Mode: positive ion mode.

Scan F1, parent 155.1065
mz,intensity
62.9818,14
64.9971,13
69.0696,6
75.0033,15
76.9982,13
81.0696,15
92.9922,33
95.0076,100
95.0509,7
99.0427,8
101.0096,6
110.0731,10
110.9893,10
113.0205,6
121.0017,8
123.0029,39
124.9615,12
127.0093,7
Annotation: By mass alone: 81.0696 C6H9+, 69.0696 C5H9+. Retention 12.7 min.

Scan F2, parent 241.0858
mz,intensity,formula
57.0315,5,
67.0538,11,C5H7+
83.0868,7,
97.0631,3,
105.0322,14,
105.0724,7,
121.0977,6,
130.9098,4,
133.0979,3,
139.0779,7,
159.0555,5,
176.9618,10,
183.1362,5,
196.9487,5,
209.0591,100,C14H9O2+ (loss of CH4O)
209.1160,4,
210.0559,7,
223.1089,3,
Annotation: Best ion formula, uncertain: C15H13O3+. Estimated probability 0.60. Retention 12.7 min.
Candidates for C15H12O3 [M+H]+, with the chance of each: Methyl 2-benzoylbenzoate, COC(=O)c1ccccc1C(=O)c1ccccc1 (0.20); none of these (0.80)

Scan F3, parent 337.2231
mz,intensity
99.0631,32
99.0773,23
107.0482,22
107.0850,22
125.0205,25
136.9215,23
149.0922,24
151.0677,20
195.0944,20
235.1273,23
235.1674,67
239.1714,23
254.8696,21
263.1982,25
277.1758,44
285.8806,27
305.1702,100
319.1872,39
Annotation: Not annotated. Retention 12.9 min.

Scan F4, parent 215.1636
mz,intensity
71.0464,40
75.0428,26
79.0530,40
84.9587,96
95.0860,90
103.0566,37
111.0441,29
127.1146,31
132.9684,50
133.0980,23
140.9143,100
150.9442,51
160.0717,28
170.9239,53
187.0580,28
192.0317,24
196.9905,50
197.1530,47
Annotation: Precursor loses H2O to 197.1530. By mass alone: 95.0860 C7H11+. Retention 12.9 min.

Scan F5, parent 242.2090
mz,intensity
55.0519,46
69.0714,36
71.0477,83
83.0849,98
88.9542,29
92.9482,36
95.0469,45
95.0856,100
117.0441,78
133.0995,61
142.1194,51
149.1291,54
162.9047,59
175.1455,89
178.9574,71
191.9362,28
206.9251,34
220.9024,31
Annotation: By mass alone: 83.0849 C6H11+. Retention 12.9 min.

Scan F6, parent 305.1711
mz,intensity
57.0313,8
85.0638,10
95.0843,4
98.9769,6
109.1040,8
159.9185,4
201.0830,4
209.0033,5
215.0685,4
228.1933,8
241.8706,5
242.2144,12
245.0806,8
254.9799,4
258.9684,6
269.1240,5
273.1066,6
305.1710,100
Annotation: Unassigned. Retention 12.9 min.

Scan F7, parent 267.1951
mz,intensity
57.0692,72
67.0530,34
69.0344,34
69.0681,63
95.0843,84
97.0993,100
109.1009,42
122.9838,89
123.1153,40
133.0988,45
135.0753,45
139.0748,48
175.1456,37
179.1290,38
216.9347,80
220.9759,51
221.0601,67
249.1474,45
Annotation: Best ion formula, uncertain: C16H27O3+. The call may need more than this one scan. Some main peaks are unassigned, so the spectrum may be mixed. Retention 12.7 min.

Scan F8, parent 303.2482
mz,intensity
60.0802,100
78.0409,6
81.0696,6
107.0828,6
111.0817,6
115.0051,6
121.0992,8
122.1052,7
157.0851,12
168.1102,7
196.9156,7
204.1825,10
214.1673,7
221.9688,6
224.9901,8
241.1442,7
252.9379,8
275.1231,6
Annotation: By mass alone: 81.0696 C6H9+, 60.0802 C3H10N+. Retention 12.9 min.

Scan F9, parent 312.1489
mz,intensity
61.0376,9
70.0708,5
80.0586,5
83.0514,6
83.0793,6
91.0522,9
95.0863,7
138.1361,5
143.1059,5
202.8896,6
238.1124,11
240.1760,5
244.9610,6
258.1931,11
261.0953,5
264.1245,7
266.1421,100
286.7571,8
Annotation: Precursor loses CH2O2 to 266.1421. By mass alone: 95.0863 C7H11+. Retention 12.9 min.

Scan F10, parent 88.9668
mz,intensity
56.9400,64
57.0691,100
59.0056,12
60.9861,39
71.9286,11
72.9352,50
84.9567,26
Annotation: Reads as inorganic or metal-containing ion. Estimated probability 0.80. Retention 12.6 min.

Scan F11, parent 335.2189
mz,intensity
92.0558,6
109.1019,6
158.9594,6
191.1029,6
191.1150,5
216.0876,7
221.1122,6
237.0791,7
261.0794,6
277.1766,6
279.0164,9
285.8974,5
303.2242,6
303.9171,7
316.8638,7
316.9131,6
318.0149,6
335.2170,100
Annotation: By mass alone: 109.1019 C8H13+. Retention 12.9 min.

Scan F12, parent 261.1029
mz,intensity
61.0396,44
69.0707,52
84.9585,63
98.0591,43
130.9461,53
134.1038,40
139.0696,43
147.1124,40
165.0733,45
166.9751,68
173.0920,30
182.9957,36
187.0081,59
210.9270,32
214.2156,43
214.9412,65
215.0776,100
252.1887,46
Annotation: By mass alone: 147.1124 C6H15N2O2+, 69.0707 C5H9+. Retention 12.8 min.

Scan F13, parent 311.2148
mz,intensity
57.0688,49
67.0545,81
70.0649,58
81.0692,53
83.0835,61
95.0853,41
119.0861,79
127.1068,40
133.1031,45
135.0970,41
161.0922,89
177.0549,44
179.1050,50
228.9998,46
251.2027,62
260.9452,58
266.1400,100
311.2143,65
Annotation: By mass alone: 119.0861 C9H11+, 95.0853 C7H11+, 70.0649 C4H8N+, 67.0545 C5H7+, 57.0688 C4H9+. Commonly read as 70.0649 (proline immonium), though other structures fit. Retention 12.9 min.

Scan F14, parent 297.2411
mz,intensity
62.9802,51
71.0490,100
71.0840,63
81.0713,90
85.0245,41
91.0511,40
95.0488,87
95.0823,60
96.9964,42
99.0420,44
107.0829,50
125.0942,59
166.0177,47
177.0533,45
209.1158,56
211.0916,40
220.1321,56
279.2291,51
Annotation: Tentative formulas, best first: C18H33O3+ (20% of fragment height). Precursor loses H2O to 279.2291. By mass alone: 81.0713 C6H9+. Retention 12.8 min.

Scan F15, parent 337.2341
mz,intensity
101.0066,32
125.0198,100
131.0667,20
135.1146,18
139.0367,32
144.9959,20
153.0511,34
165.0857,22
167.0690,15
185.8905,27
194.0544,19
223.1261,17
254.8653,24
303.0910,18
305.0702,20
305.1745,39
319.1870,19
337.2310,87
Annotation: Unknown. Retention 12.6 min.

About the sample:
Acquired on: 6545 Q-TOF LC/MS
Study design: Bronchoalveolar lavage fluid from mice with or without induced acute respiratory distress syndrome was analysed by untargeted metabolomics. ARDS mice were treated with engineered extracellular vesicles carrying IL-10 or IL-4, and compared with sham-treated and LPS-only mice and with healthy controls.
Run type: blank
Data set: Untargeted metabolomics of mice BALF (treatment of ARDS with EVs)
